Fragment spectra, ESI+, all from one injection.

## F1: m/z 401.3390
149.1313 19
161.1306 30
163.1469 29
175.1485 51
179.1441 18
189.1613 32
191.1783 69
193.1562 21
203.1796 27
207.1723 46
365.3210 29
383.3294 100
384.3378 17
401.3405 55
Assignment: Likely formula C27H44O2 ([M+H]+, ion C27H45O2+). Retention 690 s.
Assigned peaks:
401.3405 = C27H45O2+ precursor
384.3378 = C27H44O+•
383.3294 = C27H43O+
365.3210 = C27H41+
203.1796 = C15H23+
191.1783 = C14H23+
175.1485 = C13H19+
163.1469 = C12H19+
149.1313 = C11H17+
Structure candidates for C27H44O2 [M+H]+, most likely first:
CC1(C)C(O)CCC2(C)C1CCC1(C)C2CCC2C1(C)CCC1(C)CCC3OC321 (0.10)
CC12CCC(=O)C1C1CCC3C4(C)CCC(O)C(C)(C)C4CCC3(C)C1(C)CC2 (0.09)
none of these (0.81)

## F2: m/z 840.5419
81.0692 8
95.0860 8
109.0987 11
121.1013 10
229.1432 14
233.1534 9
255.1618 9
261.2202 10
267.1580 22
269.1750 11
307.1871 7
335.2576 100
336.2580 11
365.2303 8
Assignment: Best ion formula, uncertain: C45H78NO13+. Retention 692 s.
Assigned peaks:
365.2303 = C21H33O5+
335.2576 = C21H35O3+
269.1750 = C15H25O4+
267.1580 = C15H23O4+
261.2202 = C18H29O+
233.1534 = C15H21O2+
229.1432 = C12H21O4+
95.0860 = C7H11+
81.0692 = C6H9+

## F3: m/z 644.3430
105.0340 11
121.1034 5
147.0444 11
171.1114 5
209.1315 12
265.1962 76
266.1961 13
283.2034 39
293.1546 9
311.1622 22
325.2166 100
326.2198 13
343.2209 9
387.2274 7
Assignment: Likely formula C35H46O10 ([M+NH4]+, ion C35H50NO10+). Retention 694 s.
Assigned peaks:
325.2166 = C22H29O2+
311.1622 = C20H23O3+
283.2034 = C20H27O+
266.1961 = C12H28NO5+
209.1315 = C16H17+
147.0444 = C9H7O2+
105.0340 = C7H5O+

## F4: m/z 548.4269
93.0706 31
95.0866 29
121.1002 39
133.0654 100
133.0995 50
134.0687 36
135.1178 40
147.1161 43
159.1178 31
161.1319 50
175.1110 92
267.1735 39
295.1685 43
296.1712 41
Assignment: Ion formula C33H58NO5+; adduct and structure open. Retention 699 s.

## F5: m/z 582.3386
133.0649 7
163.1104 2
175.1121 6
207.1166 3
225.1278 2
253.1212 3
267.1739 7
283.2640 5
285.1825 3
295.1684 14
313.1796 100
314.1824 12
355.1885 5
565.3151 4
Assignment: Likely formula C34H44O7 ([M+NH4]+, ion C34H48NO7+). Retention 699 s.
Assigned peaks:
355.1885 = C22H27O4+
313.1796 = C20H25O3+
295.1684 = C20H23O2+
283.2640 = C18H35O2+
267.1739 = C19H23O+
175.1121 = C12H15O+
133.0649 = C9H9O+

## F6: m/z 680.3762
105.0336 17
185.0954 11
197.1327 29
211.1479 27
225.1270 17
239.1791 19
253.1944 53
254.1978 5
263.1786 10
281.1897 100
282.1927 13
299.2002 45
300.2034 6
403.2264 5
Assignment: Best ion formula, uncertain: C40H50N5O5+. Retention 704 s.
Assigned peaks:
403.2264 = C27H31O3+
299.2002 = C20H27O2+
281.1897 = C20H25O+
263.1786 = C20H23+
253.1944 = C19H25+
239.1791 = C18H23+
225.1270 = C16H17O+
211.1479 = C16H19+
197.1327 = C15H17+
185.0954 = C13H13O+
105.0336 = C7H5O+

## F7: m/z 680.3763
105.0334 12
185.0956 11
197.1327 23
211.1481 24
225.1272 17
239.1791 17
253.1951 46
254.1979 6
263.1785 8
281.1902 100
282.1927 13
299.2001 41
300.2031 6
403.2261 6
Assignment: Best ion formula, uncertain: C40H50N5O5+. Retention 705 s.
Assigned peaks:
403.2261 = C27H31O3+
299.2001 = C20H27O2+
281.1902 = C20H25O+
263.1785 = C20H23+
253.1951 = C19H25+
239.1791 = C18H23+
225.1272 = C16H17O+
211.1481 = C16H19+
197.1327 = C15H17+
185.0956 = C13H13O+
105.0334 = C7H5O+

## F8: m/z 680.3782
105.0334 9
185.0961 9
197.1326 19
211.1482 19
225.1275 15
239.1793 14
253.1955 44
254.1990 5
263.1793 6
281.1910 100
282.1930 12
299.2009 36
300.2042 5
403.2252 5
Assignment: Best ion formula, uncertain: C40H50N5O5+. Retention 707 s.
Assigned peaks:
403.2252 = C27H31O3+
299.2009 = C20H27O2+
263.1793 = C20H23+
253.1955 = C19H25+
239.1793 = C18H23+
225.1275 = C16H17O+
211.1482 = C16H19+
197.1326 = C15H17+
185.0961 = C13H13O+
105.0334 = C7H5O+

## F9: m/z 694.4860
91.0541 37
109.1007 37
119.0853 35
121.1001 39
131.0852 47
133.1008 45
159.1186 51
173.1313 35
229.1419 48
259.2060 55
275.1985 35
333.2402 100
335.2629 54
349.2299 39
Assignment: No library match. No confident formula. Low-mass fragments fit 173.1313 C13H17+, 131.0852 C10H11+, 119.0853 C9H11+, 109.1007 C8H13+, 91.0541 C7H7+. Retention 708 s.

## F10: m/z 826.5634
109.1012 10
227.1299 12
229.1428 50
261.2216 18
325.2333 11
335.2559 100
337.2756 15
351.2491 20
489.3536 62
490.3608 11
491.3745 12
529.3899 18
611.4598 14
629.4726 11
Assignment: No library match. No confident formula. Low-mass fragments fit 109.1012 C8H13+. Retention 708 s.

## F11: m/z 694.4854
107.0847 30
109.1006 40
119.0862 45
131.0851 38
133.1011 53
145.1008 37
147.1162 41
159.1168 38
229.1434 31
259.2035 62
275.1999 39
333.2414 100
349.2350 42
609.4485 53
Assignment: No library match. Tentative formulas, best first: C39H68NO9+ 0.61. If right, neutral C39H67NO9, [M+H]+. Assuming C39H68NO9+: fragments: 349.2350 C21H33O4+, 333.2414 C21H33O3+, 275.1999 C18H27O2+, 259.2035 C18H27O+, 229.1434 C12H21O4+, 131.0851 C10H11+, 109.1006 C8H13+, 107.0847 C8H11+. Retention 710 s.

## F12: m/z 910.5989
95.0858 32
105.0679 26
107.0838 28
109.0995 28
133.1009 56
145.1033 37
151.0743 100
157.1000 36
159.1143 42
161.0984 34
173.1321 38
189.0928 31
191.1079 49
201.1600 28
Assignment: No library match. No confident formula. Low-mass fragments fit 173.1321 C13H17+, 157.1000 C12H13+, 95.0858 C7H11+. Retention 710 s.

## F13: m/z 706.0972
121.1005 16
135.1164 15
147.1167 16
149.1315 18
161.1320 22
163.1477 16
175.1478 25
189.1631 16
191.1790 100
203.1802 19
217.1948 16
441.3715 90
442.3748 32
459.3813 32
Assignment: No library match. No confident formula. Low-mass fragments fit 163.1477 C12H19+, 149.1315 C11H17+. Retention 711 s.

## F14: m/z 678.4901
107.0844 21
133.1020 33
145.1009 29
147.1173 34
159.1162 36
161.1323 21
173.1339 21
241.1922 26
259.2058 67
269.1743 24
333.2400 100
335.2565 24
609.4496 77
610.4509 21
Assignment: Best ion formula, uncertain: C39H68NO8+. Retention 713 s.
Assigned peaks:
335.2565 = C21H35O3+
333.2400 = C21H33O3+
269.1743 = C15H25O4+
259.2058 = C18H27O+
107.0844 = C8H11+

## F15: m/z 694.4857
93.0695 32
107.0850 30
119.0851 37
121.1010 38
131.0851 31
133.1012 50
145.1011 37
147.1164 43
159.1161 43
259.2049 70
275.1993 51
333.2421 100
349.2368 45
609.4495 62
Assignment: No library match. Tentative formulas, best first: C39H68NO9+ 0.30. Low-mass fragments fit 131.0851 C10H11+, 119.0851 C9H11+, 107.0850 C8H11+, 93.0695 C7H9+. Retention 713 s.

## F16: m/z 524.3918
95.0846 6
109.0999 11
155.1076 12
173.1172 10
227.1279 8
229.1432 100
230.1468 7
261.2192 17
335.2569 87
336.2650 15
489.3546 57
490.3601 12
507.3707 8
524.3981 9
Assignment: Best ion formula, uncertain: C30H54NO6+. Retention 714 s.
Assigned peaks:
524.3981 = C30H54NO6+ precursor
489.3546 = C30H49O5+
336.2650 = C21H36O3+•
335.2569 = C21H35O3+
261.2192 = C18H29O+
229.1432 = C12H21O4+
227.1279 = C12H19O4+
173.1172 = C9H17O3+
95.0846 = C7H11+

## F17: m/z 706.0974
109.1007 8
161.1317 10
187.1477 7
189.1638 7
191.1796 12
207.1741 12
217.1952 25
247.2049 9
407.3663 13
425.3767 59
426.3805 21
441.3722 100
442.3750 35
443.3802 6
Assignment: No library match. No confident formula. Low-mass fragments fit 109.1007 C8H13+. Retention 716 s.

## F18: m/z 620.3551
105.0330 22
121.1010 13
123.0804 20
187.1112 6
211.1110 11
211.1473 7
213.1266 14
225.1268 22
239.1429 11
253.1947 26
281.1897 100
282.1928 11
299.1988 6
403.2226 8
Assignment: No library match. No confident formula. Low-mass fragments fit 123.0804 C8H11O+. Retention 716 s.

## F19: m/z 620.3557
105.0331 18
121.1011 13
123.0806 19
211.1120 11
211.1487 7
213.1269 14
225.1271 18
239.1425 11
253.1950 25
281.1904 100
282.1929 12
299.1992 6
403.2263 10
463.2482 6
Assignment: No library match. Tentative formulas, best first: C37H50NO7+ 0.16. Low-mass fragments fit 123.0806 C8H11O+. Retention 717 s.

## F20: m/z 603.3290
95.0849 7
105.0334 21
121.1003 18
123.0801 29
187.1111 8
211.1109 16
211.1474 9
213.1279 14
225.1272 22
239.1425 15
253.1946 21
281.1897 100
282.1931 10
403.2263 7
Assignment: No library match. No confident formula. Low-mass fragments fit 95.0849 C7H11+. Retention 717 s.

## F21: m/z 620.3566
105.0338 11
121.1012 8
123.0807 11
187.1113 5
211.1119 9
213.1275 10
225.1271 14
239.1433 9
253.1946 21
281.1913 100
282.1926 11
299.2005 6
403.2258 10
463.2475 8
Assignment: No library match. No confident formula. Low-mass fragments fit 123.0807 C8H11O+. Retention 719 s.

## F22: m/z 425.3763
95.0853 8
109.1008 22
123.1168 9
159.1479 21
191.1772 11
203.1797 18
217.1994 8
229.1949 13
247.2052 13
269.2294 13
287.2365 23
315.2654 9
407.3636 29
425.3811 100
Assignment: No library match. Tentative formulas, best first: C30H49O+ 0.88. Assuming C30H49O+: main product ions: 407.3636 C30H47+, 287.2365 C20H31O+, 247.2052 C17H27O+, 229.1949 C17H25+, 203.1797 C15H23+, 123.1168 C9H15+, 109.1008 C8H13+, 95.0853 C7H11+. Retention 725 s.

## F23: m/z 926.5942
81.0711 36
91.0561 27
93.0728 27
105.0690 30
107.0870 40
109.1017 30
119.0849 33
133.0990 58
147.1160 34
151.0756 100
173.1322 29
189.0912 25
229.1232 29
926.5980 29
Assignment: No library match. No confident formula. Low-mass fragments fit 173.1322 C13H17+, 151.0756 C9H11O2+, 119.0849 C9H11+, 109.1017 C8H13+, 105.0690 C8H9+. Retention 727 s.

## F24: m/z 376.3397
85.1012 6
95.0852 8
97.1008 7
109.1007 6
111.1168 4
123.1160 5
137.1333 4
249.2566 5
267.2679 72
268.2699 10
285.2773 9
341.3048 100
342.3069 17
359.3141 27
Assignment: Likely the lipid MG 18:0 (C21H42O4, [M+NH4]+). Retention 734 s.
Assigned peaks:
359.3141 = C21H43O4+
341.3048 = C21H41O3+
285.2773 = C18H37O2+
267.2679 = C18H35O+
249.2566 = C18H33+
123.1160 = C9H15+
111.1168 = C8H15+
109.1007 = C8H13+
97.1008 = C7H13+
95.0852 = C7H11+
85.1012 = C6H13+

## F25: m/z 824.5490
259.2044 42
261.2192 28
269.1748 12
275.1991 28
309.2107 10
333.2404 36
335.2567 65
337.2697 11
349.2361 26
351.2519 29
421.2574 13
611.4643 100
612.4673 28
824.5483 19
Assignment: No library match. No confident formula. Retention 738 s.

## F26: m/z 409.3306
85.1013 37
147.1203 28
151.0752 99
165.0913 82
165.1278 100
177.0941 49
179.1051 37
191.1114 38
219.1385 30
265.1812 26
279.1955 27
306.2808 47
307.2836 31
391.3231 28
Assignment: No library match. Tentative formulas, best first: C25H45O4+ 0.62. If right, neutral C25H44O4, [M+H]+. Assuming C25H45O4+: main product ions: 279.1955 C17H27O3+, 219.1385 C14H19O2+, 179.1051 C11H15O2+, 165.1278 C11H17O+, 165.0913 C10H13O2+, 151.0752 C9H11O2+, 85.1013 C6H13+. Mass differences fit H2O to 391.3231. Retention 740 s.

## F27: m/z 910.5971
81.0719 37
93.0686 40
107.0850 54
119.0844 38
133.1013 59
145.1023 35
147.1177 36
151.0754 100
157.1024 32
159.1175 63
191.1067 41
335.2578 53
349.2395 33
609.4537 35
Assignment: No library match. No confident formula. Low-mass fragments fit 119.0844 C9H11+, 107.0850 C8H11+. Retention 740 s.

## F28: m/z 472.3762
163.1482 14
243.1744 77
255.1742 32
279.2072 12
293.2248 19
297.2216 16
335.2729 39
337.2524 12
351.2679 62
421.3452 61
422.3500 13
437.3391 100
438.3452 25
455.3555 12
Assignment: Likely formula C30H46O3 ([M+NH4]+, ion C30H50NO3+). Retention 743 s.

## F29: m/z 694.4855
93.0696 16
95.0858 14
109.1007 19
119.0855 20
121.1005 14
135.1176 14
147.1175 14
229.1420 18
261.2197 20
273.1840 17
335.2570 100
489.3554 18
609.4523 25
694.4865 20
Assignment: Best ion formula, uncertain: C39H68NO9+. This ion alone may not settle the call. Retention 744 s.
Assigned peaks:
694.4865 = C39H68NO9+ precursor
489.3554 = C30H49O5+
335.2570 = C21H35O3+
273.1840 = C18H25O2+
261.2197 = C18H29O+
229.1420 = C12H21O4+
119.0855 = C9H11+
109.1007 = C8H13+
95.0858 = C7H11+
93.0696 = C7H9+

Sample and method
Source given for the study: eudicotyledons
Mass spectrometer: Maxis II q-TOF
Study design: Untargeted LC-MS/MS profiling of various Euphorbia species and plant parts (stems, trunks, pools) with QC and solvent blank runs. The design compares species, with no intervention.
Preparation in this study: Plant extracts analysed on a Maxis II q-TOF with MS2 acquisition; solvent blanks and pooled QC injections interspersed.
Data set: Various plant parts
Keywords: Euphorbia, LC-MS
